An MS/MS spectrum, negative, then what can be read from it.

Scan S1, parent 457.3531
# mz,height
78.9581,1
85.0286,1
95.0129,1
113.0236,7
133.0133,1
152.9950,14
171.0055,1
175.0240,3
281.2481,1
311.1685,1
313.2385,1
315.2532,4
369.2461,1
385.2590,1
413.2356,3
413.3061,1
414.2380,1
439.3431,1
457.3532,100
Tentative composition C26H49O6-. Energy setting: 20.

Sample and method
Source given for the study: Homo sapiens
Dataset: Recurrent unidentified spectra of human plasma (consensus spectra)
